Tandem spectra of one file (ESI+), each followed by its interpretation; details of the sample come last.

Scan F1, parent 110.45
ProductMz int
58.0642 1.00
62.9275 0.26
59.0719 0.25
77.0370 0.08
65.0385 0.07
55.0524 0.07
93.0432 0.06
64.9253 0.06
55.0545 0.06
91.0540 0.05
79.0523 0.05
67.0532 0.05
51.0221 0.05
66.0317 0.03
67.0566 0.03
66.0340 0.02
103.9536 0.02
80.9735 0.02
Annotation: No annotation. tR 10.0 min.

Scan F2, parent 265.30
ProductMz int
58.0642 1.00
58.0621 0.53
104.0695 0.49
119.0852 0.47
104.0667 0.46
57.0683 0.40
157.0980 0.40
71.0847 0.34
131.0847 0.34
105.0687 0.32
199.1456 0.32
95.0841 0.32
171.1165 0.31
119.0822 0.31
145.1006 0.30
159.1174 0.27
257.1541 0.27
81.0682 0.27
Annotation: No annotation. tR 10.0 min.

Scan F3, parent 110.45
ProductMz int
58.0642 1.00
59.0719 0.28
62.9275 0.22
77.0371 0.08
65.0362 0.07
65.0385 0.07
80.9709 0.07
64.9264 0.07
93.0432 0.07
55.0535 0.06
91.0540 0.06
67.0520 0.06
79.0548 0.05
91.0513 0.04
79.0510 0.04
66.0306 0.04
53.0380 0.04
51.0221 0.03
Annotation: Unassigned. tR 10.1 min.

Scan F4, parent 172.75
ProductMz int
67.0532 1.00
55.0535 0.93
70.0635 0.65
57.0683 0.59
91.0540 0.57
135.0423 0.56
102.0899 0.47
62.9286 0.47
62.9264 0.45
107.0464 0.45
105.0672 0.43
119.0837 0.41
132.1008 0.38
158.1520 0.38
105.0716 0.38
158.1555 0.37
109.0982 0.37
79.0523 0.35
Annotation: No annotation. tR 10.1 min.

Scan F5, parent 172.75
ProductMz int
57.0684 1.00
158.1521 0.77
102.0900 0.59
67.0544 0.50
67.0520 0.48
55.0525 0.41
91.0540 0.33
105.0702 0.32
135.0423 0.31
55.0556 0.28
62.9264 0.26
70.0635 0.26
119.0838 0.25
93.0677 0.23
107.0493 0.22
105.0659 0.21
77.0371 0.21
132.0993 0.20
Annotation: Not annotated. tR 10.2 min.

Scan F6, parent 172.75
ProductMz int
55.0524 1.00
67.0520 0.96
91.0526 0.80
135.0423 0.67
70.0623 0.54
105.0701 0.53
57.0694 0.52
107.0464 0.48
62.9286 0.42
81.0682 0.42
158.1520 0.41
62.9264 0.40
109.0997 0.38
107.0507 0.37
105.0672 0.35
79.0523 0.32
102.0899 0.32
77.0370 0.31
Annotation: No annotation. tR 10.1 min.

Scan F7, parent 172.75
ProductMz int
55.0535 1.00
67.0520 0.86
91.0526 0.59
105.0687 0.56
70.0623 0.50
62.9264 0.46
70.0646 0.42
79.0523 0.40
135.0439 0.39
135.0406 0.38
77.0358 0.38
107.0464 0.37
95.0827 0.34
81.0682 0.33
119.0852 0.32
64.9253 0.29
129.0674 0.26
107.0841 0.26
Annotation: No annotation. tR 10.0 min.

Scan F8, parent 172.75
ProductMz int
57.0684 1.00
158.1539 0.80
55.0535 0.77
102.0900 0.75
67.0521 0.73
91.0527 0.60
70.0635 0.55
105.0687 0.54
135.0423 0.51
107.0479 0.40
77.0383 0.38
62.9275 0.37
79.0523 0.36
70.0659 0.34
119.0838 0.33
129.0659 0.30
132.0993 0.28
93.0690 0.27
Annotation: Unassigned. tR 10.2 min.

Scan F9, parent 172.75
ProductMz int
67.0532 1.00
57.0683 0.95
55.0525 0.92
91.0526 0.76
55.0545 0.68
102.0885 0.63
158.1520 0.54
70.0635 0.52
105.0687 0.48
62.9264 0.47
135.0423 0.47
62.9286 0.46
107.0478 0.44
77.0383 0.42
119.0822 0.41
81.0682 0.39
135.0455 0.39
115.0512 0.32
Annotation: Not annotated. tR 10.1 min.

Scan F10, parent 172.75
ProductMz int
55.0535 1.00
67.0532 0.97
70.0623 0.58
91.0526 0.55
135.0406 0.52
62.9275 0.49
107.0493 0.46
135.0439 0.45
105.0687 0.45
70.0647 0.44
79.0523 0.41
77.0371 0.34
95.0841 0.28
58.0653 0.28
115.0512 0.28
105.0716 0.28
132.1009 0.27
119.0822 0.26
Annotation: No confident match or formula. tR 10.1 min.

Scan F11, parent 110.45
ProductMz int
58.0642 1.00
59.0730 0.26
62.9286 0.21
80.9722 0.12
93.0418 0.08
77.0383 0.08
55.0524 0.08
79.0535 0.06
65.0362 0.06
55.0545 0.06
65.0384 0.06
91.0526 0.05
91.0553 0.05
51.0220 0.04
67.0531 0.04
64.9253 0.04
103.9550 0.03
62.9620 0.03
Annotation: Not annotated. tR 10.1 min.

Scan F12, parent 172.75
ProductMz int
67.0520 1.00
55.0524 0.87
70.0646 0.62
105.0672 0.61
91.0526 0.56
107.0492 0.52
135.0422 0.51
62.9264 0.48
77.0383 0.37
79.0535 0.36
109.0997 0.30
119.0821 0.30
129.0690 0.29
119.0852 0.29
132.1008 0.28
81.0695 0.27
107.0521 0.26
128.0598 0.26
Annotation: Unknown. tR 10.1 min.

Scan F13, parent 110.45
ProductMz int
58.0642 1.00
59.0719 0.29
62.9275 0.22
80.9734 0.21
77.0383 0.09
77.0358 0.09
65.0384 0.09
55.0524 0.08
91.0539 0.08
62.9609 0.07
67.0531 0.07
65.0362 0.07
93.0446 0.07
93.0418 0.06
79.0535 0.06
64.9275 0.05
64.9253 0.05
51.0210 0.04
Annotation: No annotation. tR 10.1 min.

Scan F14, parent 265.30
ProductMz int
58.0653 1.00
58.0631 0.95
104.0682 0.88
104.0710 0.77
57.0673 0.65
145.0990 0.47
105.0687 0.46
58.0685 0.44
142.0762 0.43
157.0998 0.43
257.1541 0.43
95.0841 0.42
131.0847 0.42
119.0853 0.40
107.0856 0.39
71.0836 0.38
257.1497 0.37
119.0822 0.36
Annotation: By mass alone: 58.0653 C3H8N+. tR 10.0 min.

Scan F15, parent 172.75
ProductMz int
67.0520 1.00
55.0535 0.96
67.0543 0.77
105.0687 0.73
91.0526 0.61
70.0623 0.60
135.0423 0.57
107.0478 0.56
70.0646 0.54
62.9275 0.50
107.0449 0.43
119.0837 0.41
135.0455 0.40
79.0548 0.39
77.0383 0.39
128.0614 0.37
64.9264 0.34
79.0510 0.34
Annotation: No confident match or formula. tR 10.0 min.

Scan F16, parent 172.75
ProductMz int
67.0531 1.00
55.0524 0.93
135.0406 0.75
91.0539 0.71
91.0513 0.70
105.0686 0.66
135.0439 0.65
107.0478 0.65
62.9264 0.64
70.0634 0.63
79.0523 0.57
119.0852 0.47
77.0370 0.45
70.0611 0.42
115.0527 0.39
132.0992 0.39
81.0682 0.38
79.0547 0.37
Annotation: No confident match or formula. tR 10.1 min.

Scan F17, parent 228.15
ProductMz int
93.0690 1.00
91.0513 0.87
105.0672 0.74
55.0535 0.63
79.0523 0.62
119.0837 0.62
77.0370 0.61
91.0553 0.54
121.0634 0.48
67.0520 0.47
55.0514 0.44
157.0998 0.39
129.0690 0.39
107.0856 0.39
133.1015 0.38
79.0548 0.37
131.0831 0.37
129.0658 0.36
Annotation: By mass alone: 133.1015 C10H13+, 107.0856 C8H11+. tR 10.0 min.

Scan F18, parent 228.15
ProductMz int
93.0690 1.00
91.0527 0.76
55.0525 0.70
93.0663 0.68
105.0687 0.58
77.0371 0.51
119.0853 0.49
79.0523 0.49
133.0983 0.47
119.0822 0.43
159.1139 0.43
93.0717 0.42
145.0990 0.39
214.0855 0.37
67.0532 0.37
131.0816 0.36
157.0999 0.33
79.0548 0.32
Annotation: By mass alone: 119.0853 C9H11+. tR 10.2 min.

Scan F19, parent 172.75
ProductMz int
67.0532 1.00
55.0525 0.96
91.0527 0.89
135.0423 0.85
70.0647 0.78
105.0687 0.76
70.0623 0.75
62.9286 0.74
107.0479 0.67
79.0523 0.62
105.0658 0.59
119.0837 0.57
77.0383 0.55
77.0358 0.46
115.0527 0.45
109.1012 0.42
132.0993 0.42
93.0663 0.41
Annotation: Unassigned. tR 10.0 min.

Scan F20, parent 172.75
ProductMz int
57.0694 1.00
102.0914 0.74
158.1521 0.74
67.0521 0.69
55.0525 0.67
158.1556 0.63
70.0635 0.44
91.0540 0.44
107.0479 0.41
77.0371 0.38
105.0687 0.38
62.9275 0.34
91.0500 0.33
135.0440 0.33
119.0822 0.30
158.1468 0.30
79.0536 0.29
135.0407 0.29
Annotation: Not annotated. tR 10.2 min.

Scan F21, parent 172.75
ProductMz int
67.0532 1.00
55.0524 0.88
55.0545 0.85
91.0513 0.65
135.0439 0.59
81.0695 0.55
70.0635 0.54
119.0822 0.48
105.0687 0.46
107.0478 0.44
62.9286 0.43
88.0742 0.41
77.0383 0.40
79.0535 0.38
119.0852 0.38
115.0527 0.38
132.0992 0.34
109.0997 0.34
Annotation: Unassigned. tR 10.0 min.

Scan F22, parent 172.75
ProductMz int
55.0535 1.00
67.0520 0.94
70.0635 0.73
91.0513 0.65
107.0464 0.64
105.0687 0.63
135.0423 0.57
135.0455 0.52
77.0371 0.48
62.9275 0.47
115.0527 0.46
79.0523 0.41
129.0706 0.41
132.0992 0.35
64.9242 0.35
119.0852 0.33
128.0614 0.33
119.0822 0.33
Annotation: Unassigned. tR 10.1 min.

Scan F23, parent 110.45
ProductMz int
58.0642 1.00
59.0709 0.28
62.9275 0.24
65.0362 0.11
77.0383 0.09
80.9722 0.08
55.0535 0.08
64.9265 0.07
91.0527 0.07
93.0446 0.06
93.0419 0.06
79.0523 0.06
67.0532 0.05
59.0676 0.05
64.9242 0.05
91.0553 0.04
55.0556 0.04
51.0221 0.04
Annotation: Unknown. tR 10.0 min.

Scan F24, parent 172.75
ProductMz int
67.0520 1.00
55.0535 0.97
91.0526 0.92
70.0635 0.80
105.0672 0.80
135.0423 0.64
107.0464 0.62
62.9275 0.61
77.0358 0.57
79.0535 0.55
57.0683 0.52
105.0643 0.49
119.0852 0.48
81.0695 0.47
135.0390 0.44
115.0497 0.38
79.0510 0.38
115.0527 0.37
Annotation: Unknown. tR 10.1 min.

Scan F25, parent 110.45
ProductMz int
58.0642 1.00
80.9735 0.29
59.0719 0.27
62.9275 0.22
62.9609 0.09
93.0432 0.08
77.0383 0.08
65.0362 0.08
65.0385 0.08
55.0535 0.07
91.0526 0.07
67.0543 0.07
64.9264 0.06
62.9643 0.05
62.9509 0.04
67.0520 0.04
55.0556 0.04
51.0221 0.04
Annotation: Unknown. tR 10.1 min.

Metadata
Organism listed for the study: Water
Study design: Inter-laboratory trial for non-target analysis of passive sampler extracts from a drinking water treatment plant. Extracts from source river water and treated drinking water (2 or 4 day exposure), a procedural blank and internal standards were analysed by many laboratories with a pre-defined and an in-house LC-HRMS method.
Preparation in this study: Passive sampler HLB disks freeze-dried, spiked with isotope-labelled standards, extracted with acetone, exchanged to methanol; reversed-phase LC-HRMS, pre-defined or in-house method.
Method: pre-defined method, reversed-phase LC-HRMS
Material: drinking water passive sampler extract
